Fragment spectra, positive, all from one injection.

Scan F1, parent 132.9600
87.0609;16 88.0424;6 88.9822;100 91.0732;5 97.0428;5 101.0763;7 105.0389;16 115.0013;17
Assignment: Reads as inorganic or metal-containing ion. Estimated probability 0.80. Eluted at 7.2 min.

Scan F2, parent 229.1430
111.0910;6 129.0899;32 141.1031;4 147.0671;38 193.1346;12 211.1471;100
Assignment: The ion is C12H21O4+. A better scan would help confirm this. Some main peaks are unassigned, so the spectrum may be mixed. Eluted at 7.4 min.

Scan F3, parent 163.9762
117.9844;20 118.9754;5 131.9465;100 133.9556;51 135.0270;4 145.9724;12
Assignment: Reads as inorganic or metal-containing ion. Estimated probability 0.80. Eluted at 7.4 min.

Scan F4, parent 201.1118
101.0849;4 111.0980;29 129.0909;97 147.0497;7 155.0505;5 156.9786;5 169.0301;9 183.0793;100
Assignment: Best ion formula, uncertain: C10H17O4+. A better scan would help confirm this. Some main peaks are unassigned, so the spectrum may be mixed. Eluted at 7.4 min.

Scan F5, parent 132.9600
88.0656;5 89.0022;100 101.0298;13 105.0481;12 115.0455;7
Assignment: Reads as inorganic or metal-containing ion. A better scan would help confirm this. Estimated probability 0.78. Eluted at 7.6 min.

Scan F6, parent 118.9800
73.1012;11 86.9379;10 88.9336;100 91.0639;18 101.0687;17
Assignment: Reads as inorganic or metal-containing ion. A better scan would help confirm this. Estimated probability 0.78. Eluted at 7.7 min.

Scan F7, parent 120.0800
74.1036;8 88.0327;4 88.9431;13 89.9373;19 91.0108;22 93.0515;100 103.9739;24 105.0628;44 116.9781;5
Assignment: Best ion formula, uncertain: C8H10N+. A better scan would help confirm this. Some main peaks are unassigned, so the spectrum may be mixed. Eluted at 8.3 min.

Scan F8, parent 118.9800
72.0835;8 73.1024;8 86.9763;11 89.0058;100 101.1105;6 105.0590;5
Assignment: Reads as inorganic or metal-containing ion. A better scan would help confirm this. Estimated probability 0.78. Eluted at 8.4 min.

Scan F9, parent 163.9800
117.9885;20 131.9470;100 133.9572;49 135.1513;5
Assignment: Reads as inorganic or metal-containing ion. A better scan would help confirm this. Estimated probability 0.78. Eluted at 8.4 min.

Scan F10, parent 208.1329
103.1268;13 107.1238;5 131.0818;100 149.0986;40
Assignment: Best ion formula, uncertain: C12H18NO2+. A better scan would help confirm this. Some main peaks are unassigned, so the spectrum may be mixed. Eluted at 8.4 min.

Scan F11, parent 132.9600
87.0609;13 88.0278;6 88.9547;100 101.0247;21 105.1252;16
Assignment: Reads as inorganic or metal-containing ion. A better scan would help confirm this. Estimated probability 0.78. Eluted at 8.6 min.

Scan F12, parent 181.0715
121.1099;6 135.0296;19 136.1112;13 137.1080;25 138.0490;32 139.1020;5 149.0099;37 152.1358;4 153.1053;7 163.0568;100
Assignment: The ion is C7H9N4O2+. A better scan would help confirm this. Some main peaks are unassigned, so the spectrum may be mixed. Eluted at 8.7 min.

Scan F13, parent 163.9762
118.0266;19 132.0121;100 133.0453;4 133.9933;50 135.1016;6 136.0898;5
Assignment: Reads as inorganic or metal-containing ion. A better scan would help confirm this. Estimated probability 0.76. Eluted at 8.7 min.

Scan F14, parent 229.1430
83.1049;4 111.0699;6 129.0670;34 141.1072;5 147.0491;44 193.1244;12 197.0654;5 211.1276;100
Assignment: Best ion formula, uncertain: C12H21O4+. A better scan would help confirm this. Some main peaks are unassigned, so the spectrum may be mixed. Eluted at 8.7 min.

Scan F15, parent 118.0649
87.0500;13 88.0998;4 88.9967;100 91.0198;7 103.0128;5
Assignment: Best ion formula, uncertain: C8H8N+. A better scan would help confirm this. Some main peaks are unassigned, so the spectrum may be mixed. Eluted at 8.8 min.

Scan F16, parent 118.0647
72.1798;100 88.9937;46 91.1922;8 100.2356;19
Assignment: Best ion formula, uncertain: C8H8N+. A better scan would help confirm this. Some main peaks are unassigned, so the spectrum may be mixed. Eluted at 8.9 min.

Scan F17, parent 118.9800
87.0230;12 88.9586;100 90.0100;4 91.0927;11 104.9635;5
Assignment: Reads as inorganic or metal-containing ion. A better scan would help confirm this. Estimated probability 0.78. Eluted at 9.1 min.

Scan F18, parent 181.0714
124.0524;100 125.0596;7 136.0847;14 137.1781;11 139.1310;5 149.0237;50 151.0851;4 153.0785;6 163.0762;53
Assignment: Best ion formula, uncertain: C7H9N4O2+. Some main peaks are unassigned, so the spectrum may be mixed. Eluted at 9.2 min.

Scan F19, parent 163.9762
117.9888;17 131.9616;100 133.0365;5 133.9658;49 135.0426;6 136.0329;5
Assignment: Reads as inorganic or metal-containing ion. A better scan would help confirm this. Estimated probability 0.77. Eluted at 9.2 min.

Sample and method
Organism or sample type: Homo sapiens
Mass spectrometer: LTQ Orbitrap Velos (Thermo Scientific)
Sample metadata: material: maternal plasma
Project: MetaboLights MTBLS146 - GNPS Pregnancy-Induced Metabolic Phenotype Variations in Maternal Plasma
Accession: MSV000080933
